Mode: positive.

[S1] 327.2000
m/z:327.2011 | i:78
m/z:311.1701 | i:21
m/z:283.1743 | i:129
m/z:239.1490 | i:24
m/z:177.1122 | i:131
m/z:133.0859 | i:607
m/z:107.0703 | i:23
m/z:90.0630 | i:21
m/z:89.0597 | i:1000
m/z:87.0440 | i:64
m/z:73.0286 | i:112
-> Likely heptaethylene glycol, OCCOCCOCCOCCOCCOCCOCCO (C14H30O8, [M+H]+). Likely class: Organooxygen compounds. Observed at 2.4 min.
Peak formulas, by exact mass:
- 73.0286: C3H5O2+
- 87.0440: C4H7O2+
- 89.0597: C4H9O2+ (*CCOCCO)
- 133.0859: C6H13O3+ (*CCOCCOCCO)
- 177.1122: C8H17O4+ (*CCOCCOCCOCCO)
- 283.1743: C12H27O7+ (C2H4O lost)
- 327.2011: C14H31O8+ (precursor)
Possible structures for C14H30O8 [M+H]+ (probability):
- heptaethylene glycol, OCCOCCOCCOCCOCCOCCOCCO: 0.74
- none of these: 0.26

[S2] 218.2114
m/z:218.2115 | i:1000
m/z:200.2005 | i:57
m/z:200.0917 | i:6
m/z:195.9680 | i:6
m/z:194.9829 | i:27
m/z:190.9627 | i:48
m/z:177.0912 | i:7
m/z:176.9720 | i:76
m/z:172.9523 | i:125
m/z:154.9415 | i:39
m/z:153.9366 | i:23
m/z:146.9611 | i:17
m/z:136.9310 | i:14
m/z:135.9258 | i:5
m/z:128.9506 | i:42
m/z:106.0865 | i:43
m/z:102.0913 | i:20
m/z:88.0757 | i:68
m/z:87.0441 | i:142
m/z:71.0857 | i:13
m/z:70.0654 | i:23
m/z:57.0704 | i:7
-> Composition C12H28NO2+; not identified further. Observed at 2.4 min.

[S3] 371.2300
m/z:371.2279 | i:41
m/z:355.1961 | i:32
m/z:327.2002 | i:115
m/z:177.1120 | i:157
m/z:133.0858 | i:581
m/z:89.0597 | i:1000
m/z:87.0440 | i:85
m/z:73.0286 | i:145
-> Low-mass fragments fit 133.0858 C6H13O3+, 89.0597 C4H9O2+, 87.0440 C4H7O2+, 73.0286 C3H5O2+. Observed at 2.4 min.

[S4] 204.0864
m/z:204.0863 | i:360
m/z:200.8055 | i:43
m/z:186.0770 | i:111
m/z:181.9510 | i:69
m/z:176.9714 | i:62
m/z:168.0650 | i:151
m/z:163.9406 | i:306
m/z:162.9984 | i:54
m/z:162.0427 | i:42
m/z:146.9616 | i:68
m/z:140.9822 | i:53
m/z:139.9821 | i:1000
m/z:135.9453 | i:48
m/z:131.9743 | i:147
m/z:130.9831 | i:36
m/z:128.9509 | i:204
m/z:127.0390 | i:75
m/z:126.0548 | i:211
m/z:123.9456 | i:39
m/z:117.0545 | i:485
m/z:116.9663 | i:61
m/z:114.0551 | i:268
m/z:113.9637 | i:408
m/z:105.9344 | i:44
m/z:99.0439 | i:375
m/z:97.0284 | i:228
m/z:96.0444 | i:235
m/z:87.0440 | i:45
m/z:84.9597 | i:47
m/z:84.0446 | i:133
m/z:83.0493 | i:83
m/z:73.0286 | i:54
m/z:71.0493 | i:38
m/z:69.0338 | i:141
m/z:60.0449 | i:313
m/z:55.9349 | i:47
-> Best ion formula, uncertain: C8H14NO5+. Observed at 2.4 min.
Peak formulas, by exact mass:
- 60.0449: C2H6NO+ (C6H8O4 lost)
- 69.0338: C4H5O+ (C4H9NO4 lost)
- 73.0286: C3H5O2+ (C5H9NO3 lost)
- 83.0493: C5H7O+ (C3H7NO4 lost)
- 84.0446: C4H6NO+ (C4H8O4 lost)
- 87.0440: C4H7O2+ (C4H7NO3 lost)
- 96.0444: C5H6NO+ (C3H8O4 lost)
- 97.0284: C5H5O2+ (C3H9NO3 lost)
- 99.0439: C5H7O2+ (C3H7NO3 lost)
- 114.0551: C5H8NO2+ (C3H6O3 lost)
- 117.0545: C5H9O3+ (C3H5NO2 lost)
- 126.0548: C6H8NO2+ (C2H6O3 lost)
- 127.0390: C6H7O3+ (C2H7NO2 lost)
- 168.0650: C8H10NO3+ (2 H2O lost)
- 186.0770: C8H12NO4+ (H2O lost)
- 204.0863: C8H14NO5+ (precursor)

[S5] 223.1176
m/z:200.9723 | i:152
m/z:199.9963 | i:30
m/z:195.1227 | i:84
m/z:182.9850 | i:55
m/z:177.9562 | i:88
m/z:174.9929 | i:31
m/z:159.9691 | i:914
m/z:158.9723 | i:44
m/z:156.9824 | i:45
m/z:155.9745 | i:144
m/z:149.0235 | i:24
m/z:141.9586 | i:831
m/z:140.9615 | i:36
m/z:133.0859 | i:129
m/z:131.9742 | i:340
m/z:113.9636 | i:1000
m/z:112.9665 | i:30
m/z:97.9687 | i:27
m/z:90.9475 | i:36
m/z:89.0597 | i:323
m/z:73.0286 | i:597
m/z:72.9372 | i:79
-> Ion C9H19O6+, likely [M+H]+ of C9H18O6; structure open. Much of the strong signal is not assigned to this ion. Observed at 2.4 min.

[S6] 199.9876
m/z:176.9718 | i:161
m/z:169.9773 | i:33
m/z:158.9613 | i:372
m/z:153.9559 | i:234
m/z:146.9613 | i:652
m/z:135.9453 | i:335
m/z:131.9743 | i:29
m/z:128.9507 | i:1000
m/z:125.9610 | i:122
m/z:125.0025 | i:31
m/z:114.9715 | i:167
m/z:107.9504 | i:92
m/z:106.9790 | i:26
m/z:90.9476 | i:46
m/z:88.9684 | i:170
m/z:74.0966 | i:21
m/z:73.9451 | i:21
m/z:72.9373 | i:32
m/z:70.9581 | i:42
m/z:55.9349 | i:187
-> Likely inorganic or metal-containing ion. Observed at 2.5 min.

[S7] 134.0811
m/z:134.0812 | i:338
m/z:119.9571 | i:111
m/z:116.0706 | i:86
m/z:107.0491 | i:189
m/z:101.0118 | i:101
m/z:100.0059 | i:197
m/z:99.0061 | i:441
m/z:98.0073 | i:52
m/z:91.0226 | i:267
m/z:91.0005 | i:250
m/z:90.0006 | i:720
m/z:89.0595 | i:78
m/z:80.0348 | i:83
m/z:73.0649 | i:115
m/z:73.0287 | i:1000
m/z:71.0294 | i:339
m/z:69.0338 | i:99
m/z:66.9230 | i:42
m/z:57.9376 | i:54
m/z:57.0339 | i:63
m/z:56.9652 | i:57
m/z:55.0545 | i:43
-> Composition C5H12NO3+; not identified further. This scan alone may not settle the call. Much of the strong signal is not assigned to this ion. Observed at 2.5 min.

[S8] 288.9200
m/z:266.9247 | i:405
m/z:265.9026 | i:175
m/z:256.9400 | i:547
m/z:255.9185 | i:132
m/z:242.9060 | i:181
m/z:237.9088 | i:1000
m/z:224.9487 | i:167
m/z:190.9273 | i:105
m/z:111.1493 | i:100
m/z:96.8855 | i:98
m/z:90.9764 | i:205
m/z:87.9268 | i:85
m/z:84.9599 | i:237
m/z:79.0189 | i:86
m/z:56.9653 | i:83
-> Likely inorganic or metal-containing ion. Observed at 2.5 min.

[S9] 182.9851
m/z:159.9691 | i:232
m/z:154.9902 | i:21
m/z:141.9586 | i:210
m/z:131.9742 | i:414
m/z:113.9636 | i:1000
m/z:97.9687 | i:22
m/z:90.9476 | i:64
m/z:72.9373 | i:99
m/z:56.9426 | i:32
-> Likely inorganic or metal-containing ion. Observed at 2.6 min.

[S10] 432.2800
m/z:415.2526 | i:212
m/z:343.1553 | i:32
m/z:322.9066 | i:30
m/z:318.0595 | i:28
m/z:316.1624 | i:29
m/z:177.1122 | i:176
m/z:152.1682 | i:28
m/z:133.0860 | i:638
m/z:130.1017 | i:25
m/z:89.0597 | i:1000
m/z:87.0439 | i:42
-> Likely Nonaethylene glycol, OCCOCCOCCOCCOCCOCCOCCOCCOCCO (C18H38O10, [M+NH4]+). Likely class: Organooxygen compounds. Observed at 2.6 min.
Peak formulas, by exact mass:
- 87.0439: C4H7O2+
- 89.0597: C4H9O2+ (*CCOCCO)
- 133.0860: C6H13O3+ (*CCOCCOCCO)
- 177.1122: C8H17O4+ (*CCOCCOCCOCCO)
- 415.2526: C18H39O10+ (NH3 lost)
Possible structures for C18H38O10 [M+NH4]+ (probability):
- Nonaethylene glycol, OCCOCCOCCOCCOCCOCCOCCOCCOCCO: 0.87
- none of these: 0.13

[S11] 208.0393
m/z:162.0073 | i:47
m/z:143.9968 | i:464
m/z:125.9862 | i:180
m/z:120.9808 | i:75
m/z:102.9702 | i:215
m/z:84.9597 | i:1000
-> Probably not a sample metabolite as such: calcium adduct ion, CaC7H10N3O2+. Observed at 2.6 min.

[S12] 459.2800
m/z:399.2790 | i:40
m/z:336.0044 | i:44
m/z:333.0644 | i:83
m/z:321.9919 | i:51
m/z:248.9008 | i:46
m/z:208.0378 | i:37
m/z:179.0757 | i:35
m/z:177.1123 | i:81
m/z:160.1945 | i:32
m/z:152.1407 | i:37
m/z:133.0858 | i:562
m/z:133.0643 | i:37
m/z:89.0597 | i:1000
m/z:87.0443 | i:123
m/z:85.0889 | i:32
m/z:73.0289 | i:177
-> Tentatively decaethylene glycol, OCCOCCOCCOCCOCCOCCOCCOCCOCCOCCO (C20H42O11, [M+H]+). Likely class: Organooxygen compounds. Observed at 2.6 min.
Peak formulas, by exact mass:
- 73.0289: C3H5O2+
- 87.0443: C4H7O2+
- 89.0597: C4H9O2+
- 133.0858: C6H13O3+
- 177.1123: C8H17O4+
Possible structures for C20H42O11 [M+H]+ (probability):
- decaethylene glycol, OCCOCCOCCOCCOCCOCCOCCOCCOCCOCCO: 0.65
- none of these: 0.35

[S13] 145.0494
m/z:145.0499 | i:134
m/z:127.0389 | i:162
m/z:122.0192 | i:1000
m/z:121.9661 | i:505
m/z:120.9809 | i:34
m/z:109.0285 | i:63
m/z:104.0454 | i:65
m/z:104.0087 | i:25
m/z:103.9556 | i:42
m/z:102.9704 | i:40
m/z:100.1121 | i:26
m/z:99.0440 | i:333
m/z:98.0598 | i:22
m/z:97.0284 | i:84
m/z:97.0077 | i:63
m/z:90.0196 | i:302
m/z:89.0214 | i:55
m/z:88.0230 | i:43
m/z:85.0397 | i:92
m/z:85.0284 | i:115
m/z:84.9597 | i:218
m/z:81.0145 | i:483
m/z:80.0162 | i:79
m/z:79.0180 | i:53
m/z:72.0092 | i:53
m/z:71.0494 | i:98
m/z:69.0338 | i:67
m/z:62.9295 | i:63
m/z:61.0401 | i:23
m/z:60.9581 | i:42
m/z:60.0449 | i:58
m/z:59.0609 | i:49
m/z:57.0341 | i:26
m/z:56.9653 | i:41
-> Best ion formula, uncertain: C6H9O4+. Much of the strong signal is not assigned to this ion. Observed at 2.6 min.

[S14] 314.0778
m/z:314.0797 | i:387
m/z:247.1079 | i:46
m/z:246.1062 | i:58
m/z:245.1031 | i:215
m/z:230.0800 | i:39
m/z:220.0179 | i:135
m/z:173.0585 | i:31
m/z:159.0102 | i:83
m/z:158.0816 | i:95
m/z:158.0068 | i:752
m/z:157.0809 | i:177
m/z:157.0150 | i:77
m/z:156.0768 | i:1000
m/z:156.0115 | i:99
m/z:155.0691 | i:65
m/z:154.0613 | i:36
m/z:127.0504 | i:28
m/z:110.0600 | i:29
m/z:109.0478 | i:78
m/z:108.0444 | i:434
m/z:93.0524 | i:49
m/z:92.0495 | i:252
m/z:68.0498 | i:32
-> Best ion formula, uncertain: C18H13NNaO3+. This ion alone may not settle the call. Observed at 2.6 min.

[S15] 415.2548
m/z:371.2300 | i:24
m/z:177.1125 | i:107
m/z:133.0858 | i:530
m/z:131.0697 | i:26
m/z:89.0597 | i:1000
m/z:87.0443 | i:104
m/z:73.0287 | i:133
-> Tentatively Nonaethylene glycol, OCCOCCOCCOCCOCCOCCOCCOCCOCCO (C18H38O10, [M+H]+). Likely class: Organooxygen compounds. Observed at 2.6 min.
Peak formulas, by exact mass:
- 73.0287: C3H5O2+
- 87.0443: C4H7O2+
- 89.0597: C4H9O2+
- 133.0858: C6H13O3+
- 177.1125: C8H17O4+
Possible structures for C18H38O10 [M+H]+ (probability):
- Nonaethylene glycol, OCCOCCOCCOCCOCCOCCOCCOCCOCCO: 0.65
- none of these: 0.35

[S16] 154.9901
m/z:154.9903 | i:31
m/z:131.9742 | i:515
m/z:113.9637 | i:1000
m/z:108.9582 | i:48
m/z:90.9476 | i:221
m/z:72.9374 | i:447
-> Likely inorganic or metal-containing ion. Observed at 2.7 min.

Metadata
Instrument: Q Exactive
Preparation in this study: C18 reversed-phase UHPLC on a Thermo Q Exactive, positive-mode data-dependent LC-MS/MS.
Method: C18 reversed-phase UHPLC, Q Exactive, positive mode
Material: standard mix
Run type: standard
Study: EMP 500 Metabolomics
Tags: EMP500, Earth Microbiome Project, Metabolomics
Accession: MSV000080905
